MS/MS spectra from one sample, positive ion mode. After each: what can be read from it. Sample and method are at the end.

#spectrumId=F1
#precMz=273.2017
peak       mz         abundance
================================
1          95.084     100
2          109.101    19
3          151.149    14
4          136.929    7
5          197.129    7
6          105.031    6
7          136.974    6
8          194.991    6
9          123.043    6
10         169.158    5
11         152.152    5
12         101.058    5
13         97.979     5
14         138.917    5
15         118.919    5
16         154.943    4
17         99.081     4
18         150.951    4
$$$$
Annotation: By mass alone: 151.149 C11H19+. Candidate ion formulas, none certain: C15H29O4+ (51% of fragment height). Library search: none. Retention time: 9.6 min.

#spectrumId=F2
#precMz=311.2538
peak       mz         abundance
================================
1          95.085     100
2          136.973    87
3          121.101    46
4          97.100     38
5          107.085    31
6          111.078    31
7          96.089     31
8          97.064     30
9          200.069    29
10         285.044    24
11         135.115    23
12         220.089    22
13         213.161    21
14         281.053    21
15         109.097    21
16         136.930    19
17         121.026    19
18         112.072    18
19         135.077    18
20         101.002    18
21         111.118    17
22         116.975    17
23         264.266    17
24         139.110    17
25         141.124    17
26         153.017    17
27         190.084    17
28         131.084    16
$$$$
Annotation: Best ion formula, uncertain: C19H35O3+. This scan alone may not settle the call. Much of the strong signal is not assigned to this ion. Retention time: 9.7 min.

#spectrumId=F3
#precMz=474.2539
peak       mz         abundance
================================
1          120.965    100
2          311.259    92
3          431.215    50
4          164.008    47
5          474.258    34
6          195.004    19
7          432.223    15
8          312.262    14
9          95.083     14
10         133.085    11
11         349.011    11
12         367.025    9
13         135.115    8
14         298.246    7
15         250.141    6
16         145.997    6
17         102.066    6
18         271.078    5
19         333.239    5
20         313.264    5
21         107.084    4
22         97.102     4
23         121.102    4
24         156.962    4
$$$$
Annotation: The ion is C21H42NNaO7P+. Class: Glycerophospholipids. Retention time: 9.7 min.
Assigned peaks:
- m/z 474.258 C21H42NNaO7P+ precursor
- m/z 431.215 C19H37NaO7P+ (C2H5N lost)
- m/z 333.239 C19H34NaO3+
- m/z 311.259 C19H35O3+
- m/z 133.085 C6H13O3+
- m/z 121.102 C9H13+
- m/z 97.102 C7H13+

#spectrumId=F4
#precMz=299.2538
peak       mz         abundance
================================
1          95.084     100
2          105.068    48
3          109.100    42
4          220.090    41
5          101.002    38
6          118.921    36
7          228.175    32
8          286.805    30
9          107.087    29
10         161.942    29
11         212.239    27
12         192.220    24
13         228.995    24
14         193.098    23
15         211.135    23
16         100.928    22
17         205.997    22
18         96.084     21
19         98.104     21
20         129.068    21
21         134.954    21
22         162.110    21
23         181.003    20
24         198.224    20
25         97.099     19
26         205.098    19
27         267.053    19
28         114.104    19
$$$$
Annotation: Best ion formula, uncertain: C18H35O3+. This scan alone may not settle the call. Much of the strong signal is not assigned to this ion. Retention time: 9.7 min.

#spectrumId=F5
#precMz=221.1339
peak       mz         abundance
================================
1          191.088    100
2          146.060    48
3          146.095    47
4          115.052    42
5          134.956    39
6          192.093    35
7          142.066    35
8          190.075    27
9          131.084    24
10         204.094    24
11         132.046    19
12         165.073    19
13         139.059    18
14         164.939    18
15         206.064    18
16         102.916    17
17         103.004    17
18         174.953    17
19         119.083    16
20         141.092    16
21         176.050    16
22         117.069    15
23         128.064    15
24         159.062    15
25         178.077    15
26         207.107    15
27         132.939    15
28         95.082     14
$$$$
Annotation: Neutral losses: C4H8 to 165.073. Formula: undetermined. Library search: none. Retention time: 9.7 min.

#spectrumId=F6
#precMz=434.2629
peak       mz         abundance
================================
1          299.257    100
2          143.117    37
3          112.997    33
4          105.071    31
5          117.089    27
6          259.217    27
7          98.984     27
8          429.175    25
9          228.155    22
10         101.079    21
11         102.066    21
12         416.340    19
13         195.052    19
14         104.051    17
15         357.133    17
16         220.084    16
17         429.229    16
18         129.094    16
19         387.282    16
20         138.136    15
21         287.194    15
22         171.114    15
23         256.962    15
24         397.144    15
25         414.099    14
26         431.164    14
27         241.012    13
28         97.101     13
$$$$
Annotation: The ion is C21H41NO6P+. Another ion of the same compound would help confirm this. Retention time: 9.9 min.

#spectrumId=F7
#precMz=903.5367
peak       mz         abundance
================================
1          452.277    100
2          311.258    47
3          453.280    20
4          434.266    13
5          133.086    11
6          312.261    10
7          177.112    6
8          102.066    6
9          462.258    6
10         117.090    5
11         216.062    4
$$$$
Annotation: Best ion formula, uncertain: C42H85N2O14P2+. Class: Glycerophospholipids. Retention time: 9.9 min.
Assigned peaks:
- m/z 133.086 C6H13O3+
- m/z 117.090 C6H13O2+

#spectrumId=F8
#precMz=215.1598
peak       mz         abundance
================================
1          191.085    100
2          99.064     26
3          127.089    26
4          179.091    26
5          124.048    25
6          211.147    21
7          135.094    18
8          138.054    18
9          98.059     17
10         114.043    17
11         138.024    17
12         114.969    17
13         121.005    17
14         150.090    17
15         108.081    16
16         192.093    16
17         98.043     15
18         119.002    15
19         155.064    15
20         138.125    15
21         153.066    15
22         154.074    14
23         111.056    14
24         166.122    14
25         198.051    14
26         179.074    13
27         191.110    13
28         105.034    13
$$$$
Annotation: By mass alone: 99.064 C3H7N4+. Formula: undetermined. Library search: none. Retention time: 10.0 min.

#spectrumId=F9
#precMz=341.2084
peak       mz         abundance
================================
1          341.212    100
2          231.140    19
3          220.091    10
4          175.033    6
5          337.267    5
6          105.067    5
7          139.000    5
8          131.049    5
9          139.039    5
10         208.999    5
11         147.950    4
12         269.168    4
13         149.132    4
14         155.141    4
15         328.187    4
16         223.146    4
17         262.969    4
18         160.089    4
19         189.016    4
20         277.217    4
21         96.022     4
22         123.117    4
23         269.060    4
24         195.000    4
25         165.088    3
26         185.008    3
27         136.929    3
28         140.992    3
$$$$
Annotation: Best ion formula, uncertain: C22H29O3+. Retention time: 10.1 min.

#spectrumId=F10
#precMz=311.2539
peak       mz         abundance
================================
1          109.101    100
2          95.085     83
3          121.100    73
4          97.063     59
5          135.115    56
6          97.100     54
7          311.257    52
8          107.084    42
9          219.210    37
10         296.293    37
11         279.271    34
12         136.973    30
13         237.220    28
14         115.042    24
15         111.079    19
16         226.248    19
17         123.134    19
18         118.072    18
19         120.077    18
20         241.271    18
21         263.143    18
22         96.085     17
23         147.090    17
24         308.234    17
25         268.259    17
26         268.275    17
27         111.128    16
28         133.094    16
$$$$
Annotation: By mass alone: 97.100 C7H13+. Candidate ion formulas, none certain: C19H35O3+ (64% of fragment height). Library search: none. Retention time: 10.2 min.

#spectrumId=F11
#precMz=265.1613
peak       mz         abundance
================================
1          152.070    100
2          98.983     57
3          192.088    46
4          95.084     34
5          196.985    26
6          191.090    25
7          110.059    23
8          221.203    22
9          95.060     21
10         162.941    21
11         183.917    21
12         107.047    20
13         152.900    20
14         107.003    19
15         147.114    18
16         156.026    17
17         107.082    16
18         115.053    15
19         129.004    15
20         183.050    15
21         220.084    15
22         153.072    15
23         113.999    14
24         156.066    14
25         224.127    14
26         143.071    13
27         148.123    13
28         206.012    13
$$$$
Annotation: Formula: undetermined. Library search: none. Retention time: 10.3 min.

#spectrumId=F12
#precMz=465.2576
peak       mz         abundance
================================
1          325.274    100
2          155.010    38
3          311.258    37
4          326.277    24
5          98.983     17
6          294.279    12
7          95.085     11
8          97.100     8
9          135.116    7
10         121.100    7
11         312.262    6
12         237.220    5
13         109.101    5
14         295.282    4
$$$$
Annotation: Best ion formula, uncertain: C22H42O8P+. Retention time: 10.4 min.
Assigned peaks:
- m/z 325.274 C20H37O3+
- m/z 311.258 C19H35O3+
- m/z 237.220 C16H29O+
- m/z 135.116 C10H15+
- m/z 121.100 C9H13+
- m/z 109.101 C8H13+
- m/z 98.983 H4O4P+
- m/z 97.100 C7H13+
- m/z 95.085 C7H11+

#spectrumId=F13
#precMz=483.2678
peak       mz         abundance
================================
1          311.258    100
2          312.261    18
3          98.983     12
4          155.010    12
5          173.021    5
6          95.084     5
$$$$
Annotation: Tentatively the lipid LPG 16:1 (C22H43O9P, [M+H]+). Retention time: 10.4 min.
Assigned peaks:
- m/z 311.258 C19H35O3+
- m/z 155.010 C3H8O5P+
- m/z 98.983 H4O4P+
- m/z 95.084 C7H11+

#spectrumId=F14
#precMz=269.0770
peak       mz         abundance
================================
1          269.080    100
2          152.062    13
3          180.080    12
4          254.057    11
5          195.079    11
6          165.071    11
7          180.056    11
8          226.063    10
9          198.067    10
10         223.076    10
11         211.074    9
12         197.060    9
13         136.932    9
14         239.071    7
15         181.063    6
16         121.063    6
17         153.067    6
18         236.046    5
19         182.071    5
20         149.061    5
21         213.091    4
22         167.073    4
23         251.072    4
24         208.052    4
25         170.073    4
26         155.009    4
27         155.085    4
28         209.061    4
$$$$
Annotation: Best ion formula, uncertain: C16H13O4+. This scan alone may not settle the call. Retention time: 10.5 min.
Assigned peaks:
- m/z 269.080 C16H13O4+ precursor
- m/z 239.071 C15H11O3+ (CH2O lost)
- m/z 223.076 C15H11O2+ (CH2O2 lost)
- m/z 213.091 C14H13O2+ (C2O2 lost)
- m/z 211.074 C14H11O2+ (C2H2O2 lost)
- m/z 209.061 C14H9O2+ (C2H4O2 lost)
- m/z 197.060 C13H9O2+ (C3H4O2 lost)
- m/z 195.079 C14H11O+ (C2H2O3 lost)
- m/z 181.063 C13H9O+ (C3H4O3 lost)
- m/z 155.085 C12H11+
- m/z 121.063 C8H9O+

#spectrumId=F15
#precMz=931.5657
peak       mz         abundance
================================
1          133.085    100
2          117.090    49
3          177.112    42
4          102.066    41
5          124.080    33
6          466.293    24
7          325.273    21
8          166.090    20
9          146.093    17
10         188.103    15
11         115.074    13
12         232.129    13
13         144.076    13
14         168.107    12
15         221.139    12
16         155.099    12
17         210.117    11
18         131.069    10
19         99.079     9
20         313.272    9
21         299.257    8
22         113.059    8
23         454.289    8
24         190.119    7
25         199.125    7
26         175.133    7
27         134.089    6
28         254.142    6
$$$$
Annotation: Tentatively the lipid LPE 17:1 (C22H44NO7P, [2M+H]+). Another ion of the same compound would help confirm this. Retention time: 10.5 min.
Assigned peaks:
- m/z 133.085 C6H13O3+
- m/z 131.069 C6H11O3+
- m/z 117.090 C6H13O2+
- m/z 115.074 C6H11O2+
- m/z 113.059 C6H9O2+
- m/z 99.079 C6H11O+

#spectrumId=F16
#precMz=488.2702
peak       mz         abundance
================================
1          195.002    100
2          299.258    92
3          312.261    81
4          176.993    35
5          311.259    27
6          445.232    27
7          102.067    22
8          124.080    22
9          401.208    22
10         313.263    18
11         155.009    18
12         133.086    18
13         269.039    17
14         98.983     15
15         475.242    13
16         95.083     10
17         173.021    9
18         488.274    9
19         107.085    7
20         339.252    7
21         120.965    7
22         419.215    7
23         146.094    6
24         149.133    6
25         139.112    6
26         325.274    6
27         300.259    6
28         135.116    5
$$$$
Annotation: Ion C22H44NNaO7P+, likely [M+Na]+ of C22H44NO7P; structure open. Class: Glycerophospholipids. Retention time: 10.5 min.
Assigned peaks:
- m/z 488.274 C22H44NNaO7P+ precursor
- m/z 445.232 C20H39NaO7P+ (C2H5N lost)
- m/z 325.274 C20H37O3+
- m/z 311.259 C19H35O3+
- m/z 299.258 C18H35O3+
- m/z 149.133 C11H17+
- m/z 139.112 C9H15O+
- m/z 133.086 C6H13O3+
- m/z 107.085 C8H11+

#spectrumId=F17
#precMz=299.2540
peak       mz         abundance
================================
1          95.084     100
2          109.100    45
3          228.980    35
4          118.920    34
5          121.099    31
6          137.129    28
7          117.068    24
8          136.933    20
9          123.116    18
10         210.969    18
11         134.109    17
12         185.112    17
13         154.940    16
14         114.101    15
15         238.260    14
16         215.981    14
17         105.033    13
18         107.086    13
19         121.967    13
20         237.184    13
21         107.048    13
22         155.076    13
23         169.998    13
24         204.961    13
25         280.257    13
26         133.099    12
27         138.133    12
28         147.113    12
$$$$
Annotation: Formula: undetermined. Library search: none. Retention time: 10.5 min.

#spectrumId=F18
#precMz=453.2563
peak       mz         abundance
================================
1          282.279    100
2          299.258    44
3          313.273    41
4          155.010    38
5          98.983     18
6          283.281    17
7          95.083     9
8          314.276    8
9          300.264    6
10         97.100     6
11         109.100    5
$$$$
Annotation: Best ion formula, uncertain: C21H42O8P+. This scan alone may not settle the call. Retention time: 10.5 min.
Assigned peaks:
- m/z 313.273 C19H37O3+
- m/z 299.258 C18H35O3+
- m/z 109.100 C8H13+
- m/z 98.983 H4O4P+
- m/z 97.100 C7H13+
- m/z 95.083 C7H11+

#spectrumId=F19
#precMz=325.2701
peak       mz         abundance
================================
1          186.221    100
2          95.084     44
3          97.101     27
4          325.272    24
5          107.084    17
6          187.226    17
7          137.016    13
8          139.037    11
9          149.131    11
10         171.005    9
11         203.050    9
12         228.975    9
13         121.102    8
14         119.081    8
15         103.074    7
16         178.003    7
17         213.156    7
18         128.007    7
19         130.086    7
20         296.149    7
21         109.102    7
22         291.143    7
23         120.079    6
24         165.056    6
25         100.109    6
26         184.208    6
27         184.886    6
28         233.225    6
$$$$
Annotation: By mass alone: 121.102 C9H13+, 109.102 C8H13+, 97.101 C7H13+. Formula: undetermined. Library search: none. Retention time: 11.0 min.

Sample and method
Species: Photorhabdus or Xenorhabdus
Acquired on: impact
Study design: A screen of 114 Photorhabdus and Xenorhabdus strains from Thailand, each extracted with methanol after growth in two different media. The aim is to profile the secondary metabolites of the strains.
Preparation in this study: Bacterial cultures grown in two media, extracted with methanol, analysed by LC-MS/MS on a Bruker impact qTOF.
Material: bacterial culture extract
Extract: methanol
Method: Bruker impact qTOF LC-MS/MS
Project: PhotoXeno Thai screen
